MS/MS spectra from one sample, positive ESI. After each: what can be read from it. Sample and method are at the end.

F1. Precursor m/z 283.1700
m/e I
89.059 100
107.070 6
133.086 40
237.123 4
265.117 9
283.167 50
Fragments with one fitting formula: 133.086 C6H13O3+, 107.070 C4H11O3+, 89.059 C4H9O2+. Possible markers: 133.086 (polyethylene glycol unit), 89.059 (polyethylene glycol unit). No confident formula. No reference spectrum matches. RT 1.2 min.

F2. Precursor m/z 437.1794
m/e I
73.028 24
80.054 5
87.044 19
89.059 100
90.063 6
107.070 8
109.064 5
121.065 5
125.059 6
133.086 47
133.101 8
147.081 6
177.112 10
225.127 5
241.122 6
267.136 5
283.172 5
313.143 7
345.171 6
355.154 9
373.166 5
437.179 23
Candidate ion formulas, none certain: C22H29O9+ (score 0.58, explains 75%). Top candidate: [M+H]+ of C22H28O9. Under C22H29O9+: fragment formulas: 355.154 C21H23O5+, 313.143 C19H21O4+, 241.122 C16H17O2+, 225.127 C16H17O+, 177.112 C8H17O4+, 147.081 C10H11O+, 133.101 C10H13+, 133.086 C6H13O3+, 125.059 C7H9O2+, 121.065 C8H9O+, 109.064 C7H9O+, 107.070 C4H11O3+, 89.059 C4H9O2+, 87.044 C4H7O2+, 73.028 C3H5O2+. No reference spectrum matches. RT 8.7 min.

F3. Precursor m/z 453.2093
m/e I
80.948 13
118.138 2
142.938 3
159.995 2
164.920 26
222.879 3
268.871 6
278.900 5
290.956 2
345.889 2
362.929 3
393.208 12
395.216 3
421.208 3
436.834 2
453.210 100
Ion formula probably C18H38KO10+. This ion alone may not settle the call. RT 0.9 min.

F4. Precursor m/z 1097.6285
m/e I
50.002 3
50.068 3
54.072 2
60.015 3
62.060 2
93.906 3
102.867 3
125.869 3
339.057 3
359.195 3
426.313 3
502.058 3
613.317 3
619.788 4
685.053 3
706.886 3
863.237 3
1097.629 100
Ion formula probably C48H98NaO25+. This ion alone may not settle the call. RT 9.6 min.

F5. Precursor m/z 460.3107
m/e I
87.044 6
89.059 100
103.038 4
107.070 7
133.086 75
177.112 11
Tentatively PEG-10EO, CCOCCOCCOCCOCCOCCOCCOCCOCCOCCO (C20H42O10, [M+NH4]+). Class: Organooxygen compounds. RT 3.4 min.
Assigned peaks: 87.044 = C4H7O2+; 89.059 = C4H9O2+; 103.038 = C4H7O3+; 107.070 = C4H11O3+; 133.086 = C6H13O3+; 177.112 = C8H17O4+
Structure candidates for C20H42O10 [M+NH4]+, most likely first: 0.53 PEG-10EO, CCOCCOCCOCCOCCOCCOCCOCCOCCOCCO; 0.47 something else

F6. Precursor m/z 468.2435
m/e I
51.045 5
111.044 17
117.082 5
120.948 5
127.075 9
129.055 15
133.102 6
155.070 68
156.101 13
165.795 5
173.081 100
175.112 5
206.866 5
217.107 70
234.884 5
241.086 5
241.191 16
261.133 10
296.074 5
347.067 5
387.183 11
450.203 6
C20H38NO11+; most likely C20H34O11 as [M+NH4]+. No structure assigned. Class: Carboxylic acids and derivatives. RT 9.3 min.
Assigned peaks: 111.044 = C6H7O2+; 127.075 = C7H11O2+; 129.055 = C6H9O3+; 133.102 = C10H13+; 155.070 = C8H11O3+; 156.101 = C8H14NO2+; 173.081 = C8H13O4+; 175.112 = C12H15O+; 217.107 = C10H17O5+; 261.133 = C12H21O6+
Structure candidates for C20H34O11 [M+NH4]+, most likely first: 0.07 O=C(O)CCCCC(=O)OCCOCCOCCOCCOC(=O)CCCCC(=O)O; 0.05 O=C(CCCCC(=O)OCCOCCOC(=O)CCCCC(=O)OCCO)OCCO (in silico); 0.88 something else

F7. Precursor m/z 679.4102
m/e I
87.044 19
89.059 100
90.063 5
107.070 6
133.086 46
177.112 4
Likely HO-PEG15-OH, OCCOCCOCCOCCOCCOCCOCCOCCOCCOCCOCCOCCOCCOCCOCCO (C30H62O16, [M+H]+). Class: Organooxygen compounds. RT 7.2 min.
Assigned peaks: 87.044 = C4H7O2+; 89.059 = C4H9O2+ (piece *CCOCCO); 107.070 = C4H11O3+ (piece *OCCOCCO); 133.086 = C6H13O3+ (piece *CCOCCOCCO); 177.112 = C8H17O4+ (piece *CCOCCOCCOCCO)
Structure candidates for C30H62O16 [M+H]+, most likely first: 0.86 HO-PEG15-OH, OCCOCCOCCOCCOCCOCCOCCOCCOCCOCCOCCOCCOCCOCCOCCO; 0.14 something else

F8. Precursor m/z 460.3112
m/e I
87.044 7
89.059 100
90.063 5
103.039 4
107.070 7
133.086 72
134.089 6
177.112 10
Tentatively PEG-10EO, CCOCCOCCOCCOCCOCCOCCOCCOCCOCCO (C20H42O10, [M+NH4]+). RT 4.0 min.
Assigned peaks: 87.044 = C4H7O2+; 89.059 = C4H9O2+; 103.039 = C4H7O3+; 107.070 = C4H11O3+; 133.086 = C6H13O3+; 177.112 = C8H17O4+
Structure candidates for C20H42O10 [M+NH4]+, most likely first: 0.53 PEG-10EO, CCOCCOCCOCCOCCOCCOCCOCCOCCOCCO; 0.47 something else

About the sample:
Source given for the study: environmental samples
Acquired on: Q Exactive
Preparation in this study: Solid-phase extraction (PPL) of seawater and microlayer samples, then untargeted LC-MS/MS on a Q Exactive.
Setting: seaspray mesocosm
Material: dissolved organic matter
Extract: solid-phase extraction (PPL)
Dataset: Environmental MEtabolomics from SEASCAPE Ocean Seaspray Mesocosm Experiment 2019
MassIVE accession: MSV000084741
